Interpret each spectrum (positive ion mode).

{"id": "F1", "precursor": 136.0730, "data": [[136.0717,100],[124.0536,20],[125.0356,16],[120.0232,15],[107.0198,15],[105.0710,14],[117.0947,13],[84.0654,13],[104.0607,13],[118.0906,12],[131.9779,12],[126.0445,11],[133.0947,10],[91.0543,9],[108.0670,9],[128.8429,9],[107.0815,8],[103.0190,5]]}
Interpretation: Composition C6H11NNaO+; not identified further. This ion alone may not settle the call. Much of the strong signal is not assigned to this ion. It comes off at 0.9 min.

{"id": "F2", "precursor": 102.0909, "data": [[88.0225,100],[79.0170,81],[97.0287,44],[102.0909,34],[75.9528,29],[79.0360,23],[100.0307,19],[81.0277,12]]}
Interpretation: Ion formula probably C5H12NO+. A better scan would help confirm this. Much of the strong signal is not assigned to this ion. It comes off at 1.0 min.

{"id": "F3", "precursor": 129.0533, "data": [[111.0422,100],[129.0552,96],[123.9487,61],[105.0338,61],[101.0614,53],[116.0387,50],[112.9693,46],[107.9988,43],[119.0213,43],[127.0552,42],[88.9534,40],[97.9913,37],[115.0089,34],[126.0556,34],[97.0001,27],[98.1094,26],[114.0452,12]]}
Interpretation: Ion formula probably C6H9O3+. A better scan would help confirm this. Much of the strong signal is not assigned to this ion. It comes off at 1.0 min.

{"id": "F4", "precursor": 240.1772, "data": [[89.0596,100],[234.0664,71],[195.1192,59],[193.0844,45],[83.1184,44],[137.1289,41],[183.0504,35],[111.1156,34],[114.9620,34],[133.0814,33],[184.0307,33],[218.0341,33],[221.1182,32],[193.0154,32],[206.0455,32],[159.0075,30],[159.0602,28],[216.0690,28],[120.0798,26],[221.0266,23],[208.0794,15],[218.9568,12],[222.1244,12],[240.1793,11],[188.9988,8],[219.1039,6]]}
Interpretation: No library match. Formula: undetermined. Mass differences fit C2H7N to 195.1192. Fragments with one fitting formula: 111.1156 C8H15+. It comes off at 1.0 min.

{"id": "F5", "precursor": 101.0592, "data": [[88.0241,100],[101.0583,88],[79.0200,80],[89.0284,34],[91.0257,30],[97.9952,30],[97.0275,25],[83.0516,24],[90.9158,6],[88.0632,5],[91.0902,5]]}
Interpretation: Ion formula probably C5H9O2+. A better scan would help confirm this. Much of the strong signal is not assigned to this ion. It comes off at 1.2 min.

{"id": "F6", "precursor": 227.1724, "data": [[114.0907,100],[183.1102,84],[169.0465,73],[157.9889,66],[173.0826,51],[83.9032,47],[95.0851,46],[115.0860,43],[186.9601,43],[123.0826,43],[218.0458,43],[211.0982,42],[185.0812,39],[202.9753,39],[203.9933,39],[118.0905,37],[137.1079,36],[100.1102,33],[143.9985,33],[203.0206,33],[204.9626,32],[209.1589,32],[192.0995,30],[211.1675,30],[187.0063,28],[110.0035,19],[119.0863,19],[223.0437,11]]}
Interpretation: Possibly a dimer of the ion at 114.0907. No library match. Formula: undetermined. It comes off at 1.2 min.

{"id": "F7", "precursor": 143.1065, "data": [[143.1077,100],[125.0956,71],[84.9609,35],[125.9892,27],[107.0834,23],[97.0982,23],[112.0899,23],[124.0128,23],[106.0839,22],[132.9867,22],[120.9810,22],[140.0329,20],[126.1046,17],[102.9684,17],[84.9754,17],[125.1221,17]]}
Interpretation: Composition C8H15O2+; not identified further. It comes off at 1.3 min.

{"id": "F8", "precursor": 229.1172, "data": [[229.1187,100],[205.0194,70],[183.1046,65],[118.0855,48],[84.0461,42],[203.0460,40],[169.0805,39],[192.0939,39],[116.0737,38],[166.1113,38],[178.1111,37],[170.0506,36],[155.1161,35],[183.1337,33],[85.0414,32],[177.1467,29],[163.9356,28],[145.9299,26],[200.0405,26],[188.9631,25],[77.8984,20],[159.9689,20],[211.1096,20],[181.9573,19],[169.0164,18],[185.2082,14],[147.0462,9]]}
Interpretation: Ion formula probably C10H17N2O4+. A better scan would help confirm this. Much of the strong signal is not assigned to this ion. It comes off at 1.3 min.

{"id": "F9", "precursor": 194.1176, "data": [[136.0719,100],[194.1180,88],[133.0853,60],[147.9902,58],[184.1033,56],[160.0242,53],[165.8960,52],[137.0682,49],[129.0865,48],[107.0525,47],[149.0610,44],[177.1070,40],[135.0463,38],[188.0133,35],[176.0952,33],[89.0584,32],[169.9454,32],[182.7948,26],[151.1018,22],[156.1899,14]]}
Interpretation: Ion formula probably C11H16NO2+. This spectrum alone may not be enough to confirm it. Much of the strong signal is not assigned to this ion. It comes off at 1.3 min.

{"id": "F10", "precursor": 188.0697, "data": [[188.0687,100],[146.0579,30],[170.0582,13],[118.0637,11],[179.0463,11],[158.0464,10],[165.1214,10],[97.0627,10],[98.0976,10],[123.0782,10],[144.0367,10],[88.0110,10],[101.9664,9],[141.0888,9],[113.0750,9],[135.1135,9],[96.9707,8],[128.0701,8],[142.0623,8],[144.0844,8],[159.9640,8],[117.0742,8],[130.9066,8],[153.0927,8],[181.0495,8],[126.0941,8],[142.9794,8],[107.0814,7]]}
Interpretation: Composition C11H10NO2+; not identified further. It comes off at 1.3 min.

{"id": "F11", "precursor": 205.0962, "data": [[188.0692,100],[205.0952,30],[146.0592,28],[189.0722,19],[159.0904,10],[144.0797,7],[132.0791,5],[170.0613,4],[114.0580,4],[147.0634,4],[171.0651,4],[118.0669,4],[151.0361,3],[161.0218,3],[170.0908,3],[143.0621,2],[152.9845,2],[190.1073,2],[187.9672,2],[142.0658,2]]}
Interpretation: [M+H]+ of C11H12N2O2, probably Tryptophan, NC(Cc1c[nH]c2ccccc12)C(=O)O. A better scan would help confirm this. It comes off at 1.4 min.
Ranked candidates for C11H12N2O2 [M+H]+: Tryptophan, NC(Cc1c[nH]c2ccccc12)C(=O)O 87% | other 13%
Fragment ions: m/z 144.0797 C10H10N+ (loss of CH3NO2) | m/z 146.0592 C9H8NO+ (loss of C2H5NO) | m/z 159.0904 C10H11N2+ tryptophan immonium | m/z 188.0692 C11H10NO2+ (loss of NH3) | m/z 205.0952 C11H13N2O2+ precursor

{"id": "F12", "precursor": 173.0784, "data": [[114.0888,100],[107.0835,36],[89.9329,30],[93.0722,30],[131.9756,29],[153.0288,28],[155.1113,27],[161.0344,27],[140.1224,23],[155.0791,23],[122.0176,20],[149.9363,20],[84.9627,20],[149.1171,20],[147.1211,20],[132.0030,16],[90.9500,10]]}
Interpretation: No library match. Formula: undetermined. It comes off at 1.4 min.

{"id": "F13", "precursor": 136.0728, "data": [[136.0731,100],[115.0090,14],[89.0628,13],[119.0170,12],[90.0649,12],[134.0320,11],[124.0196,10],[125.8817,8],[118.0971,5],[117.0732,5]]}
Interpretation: Ion formula probably C6H11NNaO+. A better scan would help confirm this. It comes off at 1.5 min.

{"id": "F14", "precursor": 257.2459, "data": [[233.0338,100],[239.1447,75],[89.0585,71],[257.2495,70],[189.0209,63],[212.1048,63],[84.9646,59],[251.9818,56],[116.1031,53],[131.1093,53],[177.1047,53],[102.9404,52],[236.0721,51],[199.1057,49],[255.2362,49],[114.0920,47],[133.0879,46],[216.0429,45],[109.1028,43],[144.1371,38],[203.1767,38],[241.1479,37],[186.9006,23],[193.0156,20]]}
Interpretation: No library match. Formula: undetermined. Fragments with one fitting formula: 89.0585 C4H9O2+. It comes off at 1.5 min.

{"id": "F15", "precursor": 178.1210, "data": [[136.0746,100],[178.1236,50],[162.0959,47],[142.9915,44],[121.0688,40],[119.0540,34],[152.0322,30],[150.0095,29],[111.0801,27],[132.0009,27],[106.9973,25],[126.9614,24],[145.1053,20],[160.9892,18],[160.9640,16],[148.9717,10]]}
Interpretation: Ion formula probably C11H16NO+. A better scan would help confirm this. Much of the strong signal is not assigned to this ion. It comes off at 1.6 min.

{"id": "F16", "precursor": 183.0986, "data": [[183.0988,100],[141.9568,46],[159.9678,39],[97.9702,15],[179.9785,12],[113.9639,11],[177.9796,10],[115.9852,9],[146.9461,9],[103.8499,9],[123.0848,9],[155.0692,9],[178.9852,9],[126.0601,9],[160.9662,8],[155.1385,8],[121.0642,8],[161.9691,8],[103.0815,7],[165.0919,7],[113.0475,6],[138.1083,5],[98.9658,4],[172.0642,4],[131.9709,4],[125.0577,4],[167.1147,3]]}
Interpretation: Ion formula probably C6H11N6O+. This spectrum alone may not be enough to confirm it. Much of the strong signal is not assigned to this ion. It comes off at 1.6 min.

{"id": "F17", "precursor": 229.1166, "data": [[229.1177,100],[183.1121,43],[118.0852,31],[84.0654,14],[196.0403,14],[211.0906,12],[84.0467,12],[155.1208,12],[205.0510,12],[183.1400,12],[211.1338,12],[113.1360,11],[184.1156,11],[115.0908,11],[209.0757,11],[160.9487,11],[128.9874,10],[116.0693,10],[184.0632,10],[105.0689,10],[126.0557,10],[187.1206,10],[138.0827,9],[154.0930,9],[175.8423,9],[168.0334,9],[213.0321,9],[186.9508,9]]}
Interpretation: Ion formula probably C10H17N2O4+. A better scan would help confirm this. It comes off at 1.7 min.

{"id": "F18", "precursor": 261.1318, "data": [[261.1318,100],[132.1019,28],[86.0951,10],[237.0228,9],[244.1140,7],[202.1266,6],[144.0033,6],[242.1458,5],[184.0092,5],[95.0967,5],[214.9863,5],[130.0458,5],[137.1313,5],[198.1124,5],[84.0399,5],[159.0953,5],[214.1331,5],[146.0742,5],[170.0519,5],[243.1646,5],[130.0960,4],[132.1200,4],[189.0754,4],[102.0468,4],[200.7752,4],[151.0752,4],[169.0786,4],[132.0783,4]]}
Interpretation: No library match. Formula: undetermined. Fragments with one fitting formula: 132.1019 C6H14NO2+, 130.0960 C5H12N3O+, 86.0951 C5H12N+. It comes off at 1.7 min.

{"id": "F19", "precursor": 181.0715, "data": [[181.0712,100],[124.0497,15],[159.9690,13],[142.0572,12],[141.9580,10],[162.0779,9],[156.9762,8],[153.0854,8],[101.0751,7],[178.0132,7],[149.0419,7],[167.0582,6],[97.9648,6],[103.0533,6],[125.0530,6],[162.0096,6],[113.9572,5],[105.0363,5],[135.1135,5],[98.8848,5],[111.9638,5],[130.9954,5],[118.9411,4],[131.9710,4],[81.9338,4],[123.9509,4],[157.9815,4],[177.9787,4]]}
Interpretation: Ion formula probably C7H9N4O2+. It comes off at 1.8 min.

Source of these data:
Sample origin: Homo sapiens
Instrument: maXis
Study design: Forensic study of skin chemistry from swabs of volunteers' hands (fingers and palm) and of their personal objects such as phones, keys and wallets. Samples come from many healthy volunteers, analysed by LC-MS/MS.
Material: skin swab, palm
Extract: ethanol-water (1:1)
Method: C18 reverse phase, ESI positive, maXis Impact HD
Clinical group: healthy
Study: Forensic study, swabs of hands and objects, 80 volunteers.
